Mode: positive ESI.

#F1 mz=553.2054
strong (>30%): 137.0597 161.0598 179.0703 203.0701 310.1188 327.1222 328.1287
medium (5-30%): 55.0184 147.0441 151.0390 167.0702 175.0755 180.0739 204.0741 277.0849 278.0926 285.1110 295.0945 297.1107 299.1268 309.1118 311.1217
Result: Best ion formula, uncertain: C30H33O10+. RT = 192 s.
Fragment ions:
- m/z 55.0184 C3H3O+
- m/z 137.0597 C8H9O2+
- m/z 147.0441 C9H7O2+
- m/z 151.0390 C8H7O3+
- m/z 161.0598 C10H9O2+
- m/z 167.0702 C9H11O3+
- m/z 175.0755 C11H11O2+
- m/z 179.0703 C10H11O3+
- m/z 203.0701 C12H11O3+
- m/z 277.0849 C18H13O3+
- m/z 285.1110 C17H17O4+
- m/z 295.0945 C18H15O4+
- m/z 297.1107 C18H17O4+
- m/z 299.1268 C18H19O4+
- m/z 309.1118 C19H17O4+
- m/z 327.1222 C19H19O5+

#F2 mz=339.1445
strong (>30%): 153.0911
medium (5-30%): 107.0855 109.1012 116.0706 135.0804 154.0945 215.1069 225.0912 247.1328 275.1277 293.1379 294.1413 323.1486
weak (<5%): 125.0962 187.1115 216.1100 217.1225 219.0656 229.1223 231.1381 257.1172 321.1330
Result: Likely formula C17H22O7 ([M+H]+, ion C17H23O7+). RT = 185 s.
Fragment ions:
- m/z 107.0855 C8H11+
- m/z 109.1012 C8H13+
- m/z 125.0962 C8H13O+
- m/z 135.0804 C9H11O+
- m/z 153.0911 C9H13O2+
- m/z 215.1069 C14H15O2+
- m/z 225.0912 C15H13O2+
- m/z 229.1223 C15H17O2+
- m/z 247.1328 C15H19O3+ (loss of C2H4O4)
- m/z 275.1277 C16H19O4+ (loss of CH2O2 + H2O)
- m/z 293.1379 C16H21O5+ (loss of CH2O2)

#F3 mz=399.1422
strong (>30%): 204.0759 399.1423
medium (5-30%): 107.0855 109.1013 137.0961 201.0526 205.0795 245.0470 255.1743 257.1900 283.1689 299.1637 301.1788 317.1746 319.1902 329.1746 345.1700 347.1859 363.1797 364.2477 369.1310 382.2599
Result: Best ion formula, uncertain: C20H24NaO7+. RT = 177 s.
Chance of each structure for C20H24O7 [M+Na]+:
- 11% Tripdiolide, CC(C)C12OC1C1OC13C1(C)CC(O)C4=C(COC4=O)C1CC1OC13C2O
- 89% not listed
Fragment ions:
- m/z 107.0855 C8H11+
- m/z 109.1013 C8H13+
- m/z 137.0961 C9H13O+
- m/z 201.0526 C10H10NaO3+
- m/z 369.1310 C19H22NaO6+ (loss of CH2O)
- m/z 399.1423 C20H24NaO7+ (precursor)

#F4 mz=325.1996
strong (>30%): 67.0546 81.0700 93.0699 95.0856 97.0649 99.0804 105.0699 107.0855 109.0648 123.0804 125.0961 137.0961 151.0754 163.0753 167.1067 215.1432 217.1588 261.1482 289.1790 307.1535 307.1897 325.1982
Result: Best ion formula, uncertain: C18H29O5+. This scan alone may not settle the call. RT = 191 s.
Fragment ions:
- m/z 67.0546 C5H7+
- m/z 81.0700 C6H9+
- m/z 93.0699 C7H9+
- m/z 95.0856 C7H11+
- m/z 97.0649 C6H9O+
- m/z 99.0804 C6H11O+
- m/z 105.0699 C8H9+
- m/z 107.0855 C8H11+
- m/z 109.0648 C7H9O+
- m/z 123.0804 C8H11O+
- m/z 125.0961 C8H13O+
- m/z 137.0961 C9H13O+
- m/z 151.0754 C9H11O2+
- m/z 163.0753 C10H11O2+
- m/z 167.1067 C10H15O2+
- m/z 215.1432 C15H19O+
- m/z 217.1588 C15H21O+
- m/z 261.1482 C16H21O3+ (loss of C2H8O2)
- m/z 289.1790 C18H25O3+ (loss of 2 H2O)
- m/z 307.1897 C18H27O4+ (loss of H2O)
- m/z 325.1982 C18H29O5+ (precursor)

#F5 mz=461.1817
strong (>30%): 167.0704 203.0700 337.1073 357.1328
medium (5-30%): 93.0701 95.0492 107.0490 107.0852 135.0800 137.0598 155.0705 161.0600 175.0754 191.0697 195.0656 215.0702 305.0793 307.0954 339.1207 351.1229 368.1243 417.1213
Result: Best ion formula, uncertain: C24H29O9+. This scan alone may not settle the call. RT = 193 s.
Fragment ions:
- m/z 93.0701 C7H9+
- m/z 95.0492 C6H7O+
- m/z 107.0490 C7H7O+
- m/z 107.0852 C8H11+
- m/z 135.0800 C9H11O+
- m/z 137.0598 C8H9O2+
- m/z 155.0705 C8H11O3+
- m/z 161.0600 C10H9O2+
- m/z 167.0704 C9H11O3+
- m/z 175.0754 C11H11O2+
- m/z 191.0697 C11H11O3+
- m/z 195.0656 C10H11O4+
- m/z 203.0700 C12H11O3+
- m/z 215.0702 C13H11O3+
- m/z 339.1207 C20H19O5+
- m/z 351.1229 C21H19O5+
- m/z 357.1328 C20H21O6+
- m/z 417.1213 C21H21O9+ (loss of C3H8)

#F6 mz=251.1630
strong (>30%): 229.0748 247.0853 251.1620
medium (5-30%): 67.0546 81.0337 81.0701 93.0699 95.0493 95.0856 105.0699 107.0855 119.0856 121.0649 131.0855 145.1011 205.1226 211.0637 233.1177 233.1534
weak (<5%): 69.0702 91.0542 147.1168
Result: Best ion formula, uncertain: C15H23O3+. This scan alone may not settle the call. Much of the strong signal is not assigned to this ion. RT = 181 s

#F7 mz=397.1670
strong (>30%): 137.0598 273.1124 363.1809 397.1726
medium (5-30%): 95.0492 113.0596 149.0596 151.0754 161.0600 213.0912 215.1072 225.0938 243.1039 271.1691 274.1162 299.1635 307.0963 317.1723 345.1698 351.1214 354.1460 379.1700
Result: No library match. No confident formula. Neutral losses: H2S to 363.1809. RT = 181 s

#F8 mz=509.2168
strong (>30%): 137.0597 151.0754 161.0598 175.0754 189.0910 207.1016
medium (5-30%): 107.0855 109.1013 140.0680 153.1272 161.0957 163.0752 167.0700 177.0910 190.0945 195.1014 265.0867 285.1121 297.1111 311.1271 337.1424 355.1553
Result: Likely formula C29H32O8 ([M+H]+, ion C29H33O8+). RT = 184 s.
Fragment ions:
- m/z 107.0855 C8H11+
- m/z 109.1013 C8H13+
- m/z 137.0597 C8H9O2+
- m/z 151.0754 C9H11O2+
- m/z 153.1272 C10H17O+
- m/z 161.0598 C10H9O2+
- m/z 161.0957 C11H13O+
- m/z 163.0752 C10H11O2+
- m/z 167.0700 C9H11O3+
- m/z 175.0754 C11H11O2+
- m/z 177.0910 C11H13O2+
- m/z 189.0910 C12H13O2+
- m/z 195.1014 C11H15O3+
- m/z 207.1016 C12H15O3+
- m/z 265.0867 C17H13O3+
- m/z 285.1121 C17H17O4+
- m/z 297.1111 C18H17O4+
- m/z 311.1271 C19H19O4+
- m/z 337.1424 C21H21O4+
- m/z 355.1553 C21H23O5+

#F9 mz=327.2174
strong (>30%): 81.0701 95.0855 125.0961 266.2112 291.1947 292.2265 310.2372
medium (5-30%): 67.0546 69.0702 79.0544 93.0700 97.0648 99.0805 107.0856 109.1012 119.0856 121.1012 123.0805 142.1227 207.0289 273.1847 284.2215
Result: Likely formula C18H30O5 ([M+H]+, ion C18H31O5+). This scan alone may not settle the call. RT = 188 s.
Fragment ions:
- m/z 67.0546 C5H7+
- m/z 69.0702 C5H9+
- m/z 79.0544 C6H7+
- m/z 81.0701 C6H9+
- m/z 93.0700 C7H9+
- m/z 95.0855 C7H11+
- m/z 97.0648 C6H9O+
- m/z 99.0805 C6H11O+
- m/z 107.0856 C8H11+
- m/z 109.1012 C8H13+
- m/z 119.0856 C9H11+
- m/z 123.0805 C8H11O+
- m/z 125.0961 C8H13O+
- m/z 273.1847 C18H25O2+ (loss of 3 H2O)
- m/z 291.1947 C18H27O3+ (loss of 2 H2O)

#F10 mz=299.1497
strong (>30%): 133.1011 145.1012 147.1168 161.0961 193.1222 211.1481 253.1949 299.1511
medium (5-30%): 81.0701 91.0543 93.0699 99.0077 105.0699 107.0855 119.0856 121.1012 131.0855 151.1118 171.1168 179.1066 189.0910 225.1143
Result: Best ion formula, uncertain: C15H23O6+. This scan alone may not settle the call. RT = 180 s.
Fragment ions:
- m/z 81.0701 C6H9+
- m/z 91.0543 C7H7+
- m/z 93.0699 C7H9+
- m/z 99.0077 C4H3O3+
- m/z 105.0699 C8H9+
- m/z 107.0855 C8H11+
- m/z 119.0856 C9H11+
- m/z 131.0855 C10H11+
- m/z 145.1012 C11H13+
- m/z 147.1168 C11H15+
- m/z 151.1118 C10H15O+
- m/z 161.0961 C11H13O+
- m/z 171.1168 C13H15+
- m/z 179.1066 C11H15O2+
- m/z 189.0910 C12H13O2+
- m/z 193.1222 C12H17O2+
- m/z 299.1511 C15H23O6+ (precursor)

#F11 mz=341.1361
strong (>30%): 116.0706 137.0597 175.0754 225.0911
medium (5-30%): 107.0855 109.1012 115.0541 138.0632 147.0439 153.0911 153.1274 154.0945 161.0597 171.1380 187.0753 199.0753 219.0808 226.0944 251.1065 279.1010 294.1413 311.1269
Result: Best ion formula, uncertain: C20H21O5+. This scan alone may not settle the call. RT = 184 s.
Fragment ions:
- m/z 107.0855 C8H11+
- m/z 109.1012 C8H13+
- m/z 115.0541 C9H7+
- m/z 137.0597 C8H9O2+
- m/z 147.0439 C9H7O2+
- m/z 153.0911 C9H13O2+
- m/z 161.0597 C10H9O2+
- m/z 175.0754 C11H11O2+
- m/z 187.0753 C12H11O2+
- m/z 199.0753 C13H11O2+
- m/z 219.0808 C16H11O+
- m/z 225.0911 C15H13O2+
- m/z 251.1065 C17H15O2+ (loss of C3H6O3)
- m/z 279.1010 C18H15O3+ (loss of C2H6O2)
- m/z 311.1269 C19H19O4+ (loss of CH2O)

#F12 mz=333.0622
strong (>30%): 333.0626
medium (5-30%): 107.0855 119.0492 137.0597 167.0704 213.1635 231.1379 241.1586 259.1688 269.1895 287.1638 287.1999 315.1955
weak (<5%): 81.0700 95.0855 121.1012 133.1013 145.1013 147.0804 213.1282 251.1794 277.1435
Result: The ion is C12H14N4NaO4S+. This ion alone may not settle the call. RT = 188 s

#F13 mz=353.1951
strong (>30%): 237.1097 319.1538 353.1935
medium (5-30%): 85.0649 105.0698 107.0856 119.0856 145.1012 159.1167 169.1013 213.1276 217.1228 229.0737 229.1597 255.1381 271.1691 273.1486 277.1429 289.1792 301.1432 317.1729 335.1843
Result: Likely formula C19H28O6 ([M+H]+, ion C19H29O6+). RT = 179 s.
Fragment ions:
- m/z 85.0649 C5H9O+
- m/z 105.0698 C8H9+
- m/z 107.0856 C8H11+
- m/z 119.0856 C9H11+
- m/z 145.1012 C11H13+
- m/z 159.1167 C12H15+
- m/z 169.1013 C13H13+
- m/z 217.1228 C14H17O2+
- m/z 229.1597 C16H21O+
- m/z 255.1381 C17H19O2+ (loss of C2H10O4)
- m/z 271.1691 C18H23O2+ (loss of CH6O4)
- m/z 273.1486 C17H21O3+ (loss of C2H8O3)
- m/z 277.1429 C16H21O4+ (loss of C3H8O2)
- m/z 289.1792 C18H25O3+ (loss of CH2O2 + H2O)
- m/z 301.1432 C18H21O4+ (loss of CH8O2)
- m/z 317.1729 C19H25O4+ (loss of 2 H2O)
- m/z 319.1538 C18H23O5+ (loss of CH6O)
- m/z 335.1843 C19H27O5+ (loss of H2O)
- m/z 353.1935 C19H29O6+ (precursor)

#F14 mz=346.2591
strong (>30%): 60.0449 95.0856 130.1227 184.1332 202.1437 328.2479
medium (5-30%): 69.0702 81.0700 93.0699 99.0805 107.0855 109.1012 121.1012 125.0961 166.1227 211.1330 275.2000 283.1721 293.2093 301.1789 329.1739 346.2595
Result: Likely formula C18H35NO5 ([M+H]+, ion C18H36NO5+). RT = 187 s.
Fragment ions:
- m/z 60.0449 C2H6NO+
- m/z 69.0702 C5H9+
- m/z 81.0700 C6H9+
- m/z 93.0699 C7H9+
- m/z 95.0856 C7H11+
- m/z 99.0805 C6H11O+
- m/z 107.0855 C8H11+
- m/z 109.1012 C8H13+
- m/z 125.0961 C8H13O+
- m/z 130.1227 C7H16NO+
- m/z 166.1227 C10H16NO+
- m/z 184.1332 C10H18NO2+
- m/z 202.1437 C10H20NO3+
- m/z 275.2000 C18H27O2+ (loss of H9NO3)
- m/z 293.2093 C18H29O3+ (loss of 2 H2O + NH3)
- m/z 328.2479 C18H34NO4+ (loss of H2O)
- m/z 346.2595 C18H36NO5+ (precursor)

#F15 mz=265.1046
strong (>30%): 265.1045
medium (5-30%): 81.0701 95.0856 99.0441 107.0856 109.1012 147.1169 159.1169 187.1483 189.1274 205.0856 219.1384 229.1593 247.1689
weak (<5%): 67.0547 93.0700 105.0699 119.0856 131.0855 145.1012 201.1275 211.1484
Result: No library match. No confident formula. Low-mass fragments fit 119.0856 C9H11+, 109.1012 C8H13+, 107.0856 C8H11+, 105.0699 C8H9+, 95.0856 C7H11+, 93.0700 C7H9+, 81.0701 C6H9+, 67.0547 C5H7+. RT = 177 s

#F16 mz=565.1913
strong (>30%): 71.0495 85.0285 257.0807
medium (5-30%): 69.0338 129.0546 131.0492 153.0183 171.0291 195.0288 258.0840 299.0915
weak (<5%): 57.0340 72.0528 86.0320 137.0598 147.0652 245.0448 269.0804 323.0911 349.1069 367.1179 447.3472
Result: [M+H]+ of C27H32O13; a weak lead is CC1OC(OCC2OC(Oc3cc(O)c4c(c3)OC(c3ccccc3)CC4=O)C(O)C(O)C2O)C(O)C(O)C1O or something close to it. Likely class: Flavonoids. RT = 190 s.
Chance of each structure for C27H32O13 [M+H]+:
- 33% CC1OC(OCC2OC(Oc3cc(O)c4c(c3)OC(c3ccccc3)CC4=O)C(O)C(O)C2O)C(O)C(O)C1O
- 11% Pinocembrin 7-rhamnosylglucoside, CC1OC(OC2C(Oc3cc(O)c4c(c3)OC(c3ccccc3)CC4=O)OC(CO)C(O)C2O)C(O)C(O)C1O
- 56% not listed
Fragment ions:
- m/z 57.0340 C3H5O+
- m/z 69.0338 C4H5O+
- m/z 71.0495 C4H7O+
- m/z 85.0285 C4H5O2+
- m/z 129.0546 C6H9O3+
- m/z 131.0492 C9H7O+
- m/z 153.0183 C7H5O4+
- m/z 171.0291 C7H7O5+
- m/z 195.0288 C9H7O5+
- m/z 257.0807 C15H13O4+
- m/z 299.0915 C17H15O5+
- m/z 323.0911 C19H15O5+
- m/z 367.1179 C21H19O6+

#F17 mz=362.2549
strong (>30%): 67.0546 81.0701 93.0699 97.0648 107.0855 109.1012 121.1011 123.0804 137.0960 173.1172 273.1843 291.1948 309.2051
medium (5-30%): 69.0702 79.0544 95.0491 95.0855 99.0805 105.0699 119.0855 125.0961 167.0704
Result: [M+NH4]+ of C18H32O6; a weak lead is delta14-9-PhytoF, CCC(O)C=CC(O)C1CC(O)C(CCCCCCCC(=O)O)O1 or something close to it. RT = 179 s.
Chance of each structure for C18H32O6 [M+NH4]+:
- 6% delta10-13-PhytoF, CCC1OC(C(O)C=CC(O)CCCCCCCC(=O)O)CC1O
- 6% delta14-10-PhytoF, CCC(O)C=CC1OC(C(O)CCCCCCCC(=O)O)CC1O
- 5% delta14-9-PhytoF, CCC(O)C=CC(O)C1CC(O)C(CCCCCCCC(=O)O)O1
- 4% FA 18:2+4O, CCC(O)C1CC(O)C(C=CC(O)CCCCCCCC(=O)O)O1
- 79% not listed
Fragment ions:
- m/z 67.0546 C5H7+
- m/z 69.0702 C5H9+
- m/z 79.0544 C6H7+
- m/z 81.0701 C6H9+
- m/z 93.0699 C7H9+
- m/z 95.0491 C6H7O+
- m/z 95.0855 C7H11+
- m/z 97.0648 C6H9O+
- m/z 99.0805 C6H11O+
- m/z 105.0699 C8H9+
- m/z 107.0855 C8H11+
- m/z 109.1012 C8H13+
- m/z 119.0855 C9H11+
- m/z 123.0804 C8H11O+
- m/z 125.0961 C8H13O+
- m/z 137.0960 C9H13O+
- m/z 167.0704 C9H11O3+
- m/z 173.1172 C9H17O3+
- m/z 273.1843 C18H25O2+ (loss of H11NO4)
- m/z 291.1948 C18H27O3+ (loss of H9NO3)
- m/z 309.2051 C18H29O4+ (loss of 2 H2O + NH3)

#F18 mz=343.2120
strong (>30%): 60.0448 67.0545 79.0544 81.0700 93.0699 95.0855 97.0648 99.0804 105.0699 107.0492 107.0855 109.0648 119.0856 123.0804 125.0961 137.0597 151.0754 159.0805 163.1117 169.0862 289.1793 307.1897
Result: Likely formula C18H30O6 ([M+H]+, ion C18H31O6+). RT = 190 s.
Fragment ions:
- m/z 67.0545 C5H7+
- m/z 79.0544 C6H7+
- m/z 81.0700 C6H9+
- m/z 93.0699 C7H9+
- m/z 95.0855 C7H11+
- m/z 97.0648 C6H9O+
- m/z 99.0804 C6H11O+
- m/z 105.0699 C8H9+
- m/z 107.0492 C7H7O+
- m/z 107.0855 C8H11+
- m/z 109.0648 C7H9O+
- m/z 119.0856 C9H11+
- m/z 123.0804 C8H11O+
- m/z 125.0961 C8H13O+
- m/z 137.0597 C8H9O2+
- m/z 151.0754 C9H11O2+
- m/z 159.0805 C11H11O+
- m/z 163.1117 C11H15O+
- m/z 169.0862 C9H13O3+
- m/z 289.1793 C18H25O3+ (loss of 3 H2O)
- m/z 307.1897 C18H27O4+ (loss of 2 H2O)

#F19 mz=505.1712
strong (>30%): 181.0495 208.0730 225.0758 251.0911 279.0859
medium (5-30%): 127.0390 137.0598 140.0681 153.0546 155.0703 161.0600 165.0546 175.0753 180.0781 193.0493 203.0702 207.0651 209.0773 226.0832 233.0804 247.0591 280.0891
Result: Best ion formula, uncertain: C25H29O11+. RT = 190 s.
Fragment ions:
- m/z 127.0390 C6H7O3+
- m/z 137.0598 C8H9O2+
- m/z 153.0546 C8H9O3+
- m/z 155.0703 C8H11O3+
- m/z 161.0600 C10H9O2+
- m/z 165.0546 C9H9O3+
- m/z 175.0753 C11H11O2+
- m/z 181.0495 C9H9O4+
- m/z 193.0493 C10H9O4+
- m/z 203.0702 C12H11O3+
- m/z 207.0651 C11H11O4+
- m/z 225.0758 C11H13O5+
- m/z 233.0804 C13H13O4+
- m/z 247.0591 C13H11O5+
- m/z 251.0911 C13H15O5+
- m/z 279.0859 C14H15O6+

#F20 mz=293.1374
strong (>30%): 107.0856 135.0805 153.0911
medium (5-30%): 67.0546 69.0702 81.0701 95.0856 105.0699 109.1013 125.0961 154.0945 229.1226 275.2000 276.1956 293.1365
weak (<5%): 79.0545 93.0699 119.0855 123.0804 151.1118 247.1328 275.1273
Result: Likely formula C16H20O5 ([M+H]+, ion C16H21O5+). RT = 185 s.
Fragment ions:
- m/z 67.0546 C5H7+
- m/z 69.0702 C5H9+
- m/z 79.0545 C6H7+
- m/z 81.0701 C6H9+
- m/z 93.0699 C7H9+
- m/z 95.0856 C7H11+
- m/z 105.0699 C8H9+
- m/z 107.0856 C8H11+
- m/z 109.1013 C8H13+
- m/z 119.0855 C9H11+
- m/z 123.0804 C8H11O+
- m/z 125.0961 C8H13O+
- m/z 135.0805 C9H11O+
- m/z 151.1118 C10H15O+
- m/z 153.0911 C9H13O2+
- m/z 229.1226 C15H17O2+ (loss of CH2O2 + H2O)
- m/z 247.1328 C15H19O3+ (loss of CH2O2)
- m/z 275.1273 C16H19O4+ (loss of H2O)
- m/z 293.1365 C16H21O5+ (precursor)

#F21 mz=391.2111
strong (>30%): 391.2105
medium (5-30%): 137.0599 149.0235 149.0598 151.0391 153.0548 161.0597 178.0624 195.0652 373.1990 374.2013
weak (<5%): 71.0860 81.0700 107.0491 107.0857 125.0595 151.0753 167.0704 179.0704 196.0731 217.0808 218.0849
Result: Best ion formula, uncertain: C20H32NaO6+. RT = 178 s.
Fragment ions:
- m/z 71.0860 C5H11+
- m/z 81.0700 C6H9+
- m/z 107.0491 C7H7O+
- m/z 107.0857 C8H11+
- m/z 125.0595 C7H9O2+
- m/z 137.0599 C8H9O2+
- m/z 149.0235 C8H5O3+
- m/z 149.0598 C9H9O2+
- m/z 151.0391 C8H7O3+
- m/z 151.0753 C9H11O2+
- m/z 153.0548 C8H9O3+
- m/z 161.0597 C10H9O2+
- m/z 167.0704 C9H11O3+
- m/z 179.0704 C10H11O3+
- m/z 195.0652 C10H11O4+
- m/z 373.1990 C20H30NaO5+ (loss of H2O)
- m/z 391.2105 C20H32NaO6+ (precursor)

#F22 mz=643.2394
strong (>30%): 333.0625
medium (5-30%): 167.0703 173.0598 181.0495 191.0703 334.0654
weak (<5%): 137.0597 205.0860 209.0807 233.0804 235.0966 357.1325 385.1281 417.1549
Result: Best ion formula, uncertain: C33H39O13+. This scan alone may not settle the call. RT = 186 s.
Fragment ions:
- m/z 167.0703 C9H11O3+
- m/z 173.0598 C11H9O2+
- m/z 181.0495 C9H9O4+
- m/z 191.0703 C11H11O3+
- m/z 333.0625 C16H13O8+

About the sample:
Organism or sample type: Mus musculus
Mass spectrometer: Q Exactive
Preparation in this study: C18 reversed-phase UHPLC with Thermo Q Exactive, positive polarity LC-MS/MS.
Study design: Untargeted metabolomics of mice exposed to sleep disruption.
Treatment: sleep disruption (group not specified)
Method: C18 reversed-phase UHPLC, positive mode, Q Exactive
Strain: C57BL/6N
Study: ONR MouseStudy
